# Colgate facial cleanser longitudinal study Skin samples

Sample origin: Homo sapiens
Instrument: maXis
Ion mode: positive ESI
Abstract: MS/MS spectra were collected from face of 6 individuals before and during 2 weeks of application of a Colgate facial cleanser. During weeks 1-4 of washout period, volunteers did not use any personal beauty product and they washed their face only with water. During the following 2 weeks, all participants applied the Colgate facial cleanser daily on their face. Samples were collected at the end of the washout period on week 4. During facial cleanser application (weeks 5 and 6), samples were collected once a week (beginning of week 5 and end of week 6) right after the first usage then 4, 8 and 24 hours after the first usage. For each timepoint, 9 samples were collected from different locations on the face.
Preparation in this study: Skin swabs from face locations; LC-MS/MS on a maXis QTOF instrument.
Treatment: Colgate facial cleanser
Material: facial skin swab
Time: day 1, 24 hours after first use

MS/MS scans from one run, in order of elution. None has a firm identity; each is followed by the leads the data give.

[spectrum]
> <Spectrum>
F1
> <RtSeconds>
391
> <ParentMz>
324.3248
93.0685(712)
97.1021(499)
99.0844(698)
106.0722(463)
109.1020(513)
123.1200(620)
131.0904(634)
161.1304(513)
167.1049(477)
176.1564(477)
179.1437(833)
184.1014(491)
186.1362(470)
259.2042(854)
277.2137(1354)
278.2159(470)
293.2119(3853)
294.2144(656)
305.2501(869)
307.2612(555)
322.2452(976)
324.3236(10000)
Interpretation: Best ion formula, uncertain: C21H42NO+. A better scan would help confirm this.

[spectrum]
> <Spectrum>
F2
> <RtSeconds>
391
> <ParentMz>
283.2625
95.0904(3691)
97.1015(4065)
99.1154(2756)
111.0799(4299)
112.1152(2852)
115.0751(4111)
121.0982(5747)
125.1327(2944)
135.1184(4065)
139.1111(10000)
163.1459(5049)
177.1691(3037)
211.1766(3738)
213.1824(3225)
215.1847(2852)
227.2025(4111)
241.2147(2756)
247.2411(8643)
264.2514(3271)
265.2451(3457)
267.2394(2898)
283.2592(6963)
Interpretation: Precursor loses 2 H2O to 247.2411, C3H6 to 241.2147. By mass alone: 125.1327 C9H17+, 99.1154 C7H15+, 97.1015 C7H13+.

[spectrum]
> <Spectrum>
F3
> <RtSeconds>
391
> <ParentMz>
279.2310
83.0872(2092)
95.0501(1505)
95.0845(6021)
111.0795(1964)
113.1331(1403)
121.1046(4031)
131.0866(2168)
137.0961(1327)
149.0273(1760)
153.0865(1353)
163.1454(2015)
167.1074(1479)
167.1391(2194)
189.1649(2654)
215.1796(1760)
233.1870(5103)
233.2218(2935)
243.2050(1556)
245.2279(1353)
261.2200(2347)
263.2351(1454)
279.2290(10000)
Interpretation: Ion formula C18H31O2+; adduct and structure open.

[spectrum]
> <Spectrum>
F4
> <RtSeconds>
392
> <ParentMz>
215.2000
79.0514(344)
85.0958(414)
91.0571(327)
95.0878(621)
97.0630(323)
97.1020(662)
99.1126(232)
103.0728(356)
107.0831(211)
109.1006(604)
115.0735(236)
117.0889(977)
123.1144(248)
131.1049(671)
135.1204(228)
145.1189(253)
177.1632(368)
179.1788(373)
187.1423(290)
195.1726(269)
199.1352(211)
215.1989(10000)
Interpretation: Ion C13H27O2+, likely [M+H]+ of C13H26O2; structure open.

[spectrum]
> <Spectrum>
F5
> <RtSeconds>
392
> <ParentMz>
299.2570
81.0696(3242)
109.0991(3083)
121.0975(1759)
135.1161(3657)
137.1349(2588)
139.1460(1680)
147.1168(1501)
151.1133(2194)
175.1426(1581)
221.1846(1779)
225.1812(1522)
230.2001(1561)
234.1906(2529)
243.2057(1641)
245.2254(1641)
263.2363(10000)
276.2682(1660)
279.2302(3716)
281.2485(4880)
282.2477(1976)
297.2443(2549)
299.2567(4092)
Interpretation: Ion formula C18H35O3+; adduct and structure open.

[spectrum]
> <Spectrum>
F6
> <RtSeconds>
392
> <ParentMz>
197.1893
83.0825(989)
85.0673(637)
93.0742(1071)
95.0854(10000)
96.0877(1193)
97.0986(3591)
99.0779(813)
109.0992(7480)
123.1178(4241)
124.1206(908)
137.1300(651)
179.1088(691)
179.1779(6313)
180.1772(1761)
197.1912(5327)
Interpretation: Ion formula C13H25O+; adduct and structure open. A better scan would help confirm this.

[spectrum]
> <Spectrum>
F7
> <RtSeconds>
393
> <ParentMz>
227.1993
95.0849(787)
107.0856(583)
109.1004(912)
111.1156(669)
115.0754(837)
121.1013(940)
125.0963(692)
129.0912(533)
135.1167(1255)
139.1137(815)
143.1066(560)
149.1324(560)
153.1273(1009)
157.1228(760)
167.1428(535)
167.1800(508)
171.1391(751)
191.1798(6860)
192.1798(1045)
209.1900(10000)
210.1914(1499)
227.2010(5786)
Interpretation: Tentatively delta-Tetradecalactone, CCCCCCCCCC1CCCC(=O)O1 or a related isomer (C14H26O2, [M+H]+). Likely class: Lactones.
Fragment ions: 95.0849 C7H11+ | 107.0856 C8H11+ | 109.1004 C8H13+ | 111.1156 C8H15+ | 115.0754 C6H11O2+ | 121.1013 C9H13+ | 125.0963 C8H13O+ | 129.0912 C7H13O2+ (C7H14 lost) | 143.1066 C8H15O2+ (C6H12 lost) | 149.1324 C11H17+ (C3H10O2 lost) | 153.1273 C10H17O+ (C4H10O lost) | 157.1228 C9H17O2+ (C5H10 lost) | 167.1428 C11H19O+ (C3H8O lost) | 167.1800 C12H23+ (C2H4O2 lost) | 191.1798 C14H23+ (2 H2O lost) | 209.1900 C14H25O+ (H2O lost) | 227.2010 precursor
Structure candidates for C14H26O2 [M+H]+, most likely first: delta-Tetradecalactone, CCCCCCCCCC1CCCC(=O)O1 36% | gamma-Tetradecalactone, CCCCCCCCCCC1CCC(=O)O1 7% | 8-heptyloxocan-2-one, CCCCCCCC1CCCCCC(=O)O1 4% | something else 53%

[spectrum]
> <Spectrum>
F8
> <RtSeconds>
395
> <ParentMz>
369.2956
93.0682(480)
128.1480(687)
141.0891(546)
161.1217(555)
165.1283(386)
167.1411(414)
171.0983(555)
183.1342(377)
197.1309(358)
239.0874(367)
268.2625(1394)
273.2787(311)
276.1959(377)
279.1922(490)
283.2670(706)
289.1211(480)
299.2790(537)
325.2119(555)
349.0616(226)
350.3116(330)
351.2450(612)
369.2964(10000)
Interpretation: Ion formula C20H42NaO4+; adduct and structure open. This ion alone may not settle the call.

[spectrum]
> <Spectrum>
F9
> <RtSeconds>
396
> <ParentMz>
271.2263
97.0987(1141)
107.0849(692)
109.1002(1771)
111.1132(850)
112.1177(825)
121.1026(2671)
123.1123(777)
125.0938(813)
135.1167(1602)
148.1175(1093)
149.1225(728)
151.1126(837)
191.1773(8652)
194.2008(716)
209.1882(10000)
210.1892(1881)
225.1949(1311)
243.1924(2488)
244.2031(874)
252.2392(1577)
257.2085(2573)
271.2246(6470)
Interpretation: A weak lead: FA 14:1 ester of ethylene glycol, C16H30O3, [M+H]+. A better scan would help confirm this.
Fragment ions: 107.0849 C8H11+ | 109.1002 C8H13+ | 135.1167 C10H15+ | 191.1773 C14H23+ (C2H8O3 lost) | 209.1882 C14H25O+ (C2H6O2 lost) | 257.2085 C15H29O3+ (CH2 lost) | 271.2246 precursor

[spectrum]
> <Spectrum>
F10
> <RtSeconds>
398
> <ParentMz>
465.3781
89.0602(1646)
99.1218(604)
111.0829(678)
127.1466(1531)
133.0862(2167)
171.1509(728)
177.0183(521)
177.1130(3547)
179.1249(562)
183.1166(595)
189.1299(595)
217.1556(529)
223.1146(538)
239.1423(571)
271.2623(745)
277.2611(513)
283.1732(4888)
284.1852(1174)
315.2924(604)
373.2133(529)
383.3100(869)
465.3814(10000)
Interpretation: Ion C25H53O7+, likely [M+H]+ of C25H52O7; structure open.
Fragment ions: 127.1466 C9H19+ | 183.1166 C14H15+ | 271.2623 C17H35O2+ | 283.1732 C12H27O7+ | 465.3814 precursor
Structure candidates for C25H52O7 [M+H]+, most likely first: CCCCCCCCCCCCCOCCOCCOCCOCCOCCOCCO 29% | CCCCCCCCC(CCCC)OCCOCCOCCOCCOCCOCCO 7% | CCCCCCCC(CCCCC)OCCOCCOCCOCCOCCOCCO 6% | CCCCCCC(CCCCC)COCCOCCOCCOCCOCCOCCO 5% | CCCCCCCOCCOCCOCCOCCOCCOCCOCCCCCC 4% | something else 49%

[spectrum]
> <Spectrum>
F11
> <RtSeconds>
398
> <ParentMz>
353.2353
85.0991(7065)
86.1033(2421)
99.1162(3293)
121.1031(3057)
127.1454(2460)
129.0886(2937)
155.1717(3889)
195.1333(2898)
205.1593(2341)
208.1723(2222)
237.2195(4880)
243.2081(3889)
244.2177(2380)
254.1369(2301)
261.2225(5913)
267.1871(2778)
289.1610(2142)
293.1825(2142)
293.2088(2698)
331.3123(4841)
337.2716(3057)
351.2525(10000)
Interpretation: By mass alone: 99.1162 C7H15+.

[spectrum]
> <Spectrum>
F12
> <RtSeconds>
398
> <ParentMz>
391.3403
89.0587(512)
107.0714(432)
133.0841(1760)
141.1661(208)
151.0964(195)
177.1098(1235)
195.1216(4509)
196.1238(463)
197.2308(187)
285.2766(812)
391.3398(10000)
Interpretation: Ion C22H47O5+, likely [M+H]+ of C22H46O5; structure open. A better scan would help confirm this.
Fragment ions: 151.0964 C6H15O4+ | 195.1216 C8H19O5+ | 285.2766 C18H37O2+ | 391.3398 precursor
Structure candidates for C22H46O5 [M+H]+, most likely first: 2-[2-[2-(2-tetradecoxyethoxy)ethoxy]ethoxy]ethanol, CCCCCCCCCCCCCCOCCOCCOCCOCCO 31% | 2-[2-[2-(2-tetradecan-6-yloxyethoxy)ethoxy]ethoxy]ethanol, CCCCCCCCC(CCCCC)OCCOCCOCCOCCO 6% | 1-[2-[2-[2-(2-heptoxyethoxy)ethoxy]ethoxy]ethoxy]heptane, CCCCCCCOCCOCCOCCOCCOCCCCCCC 4% | 1-[2-[2-[2-(2-hexoxyethoxy)ethoxy]ethoxy]ethoxy]octane, CCCCCCCCOCCOCCOCCOCCOCCCCCC 4% | 2-[2-[2-(2-tetradecan-7-yloxyethoxy)ethoxy]ethoxy]ethanol, CCCCCCCC(CCCCCC)OCCOCCOCCOCCO 4% | something else 51%

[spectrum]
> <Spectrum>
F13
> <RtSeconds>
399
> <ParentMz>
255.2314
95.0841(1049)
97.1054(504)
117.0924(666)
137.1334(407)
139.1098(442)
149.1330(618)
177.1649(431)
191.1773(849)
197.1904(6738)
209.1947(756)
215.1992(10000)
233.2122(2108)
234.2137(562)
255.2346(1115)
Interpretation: Ion formula C16H31O2+; adduct and structure open. A better scan would help confirm this.
Fragment ions: 95.0841 C7H11+ | 191.1773 C14H23+ (C2H8O2 lost) | 197.1904 C13H25O+ (C3H6O lost) | 215.1992 C13H27O2+ (C3H4 lost)

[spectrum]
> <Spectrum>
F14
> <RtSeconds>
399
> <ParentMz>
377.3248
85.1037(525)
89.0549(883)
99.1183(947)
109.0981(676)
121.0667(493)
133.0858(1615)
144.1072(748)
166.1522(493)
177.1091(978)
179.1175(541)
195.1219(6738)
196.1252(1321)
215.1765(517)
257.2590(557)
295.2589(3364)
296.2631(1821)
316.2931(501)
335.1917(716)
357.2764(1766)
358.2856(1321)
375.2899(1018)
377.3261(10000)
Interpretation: Ion formula C21H45O5+; adduct and structure open. A better scan would help confirm this.

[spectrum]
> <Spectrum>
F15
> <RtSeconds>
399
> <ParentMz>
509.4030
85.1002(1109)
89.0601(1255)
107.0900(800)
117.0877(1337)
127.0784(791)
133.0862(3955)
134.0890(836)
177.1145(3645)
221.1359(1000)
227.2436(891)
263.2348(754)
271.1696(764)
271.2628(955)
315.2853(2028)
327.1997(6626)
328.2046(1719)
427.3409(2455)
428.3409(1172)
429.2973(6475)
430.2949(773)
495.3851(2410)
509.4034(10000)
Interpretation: Best ion formula, uncertain: C27H57O8+.
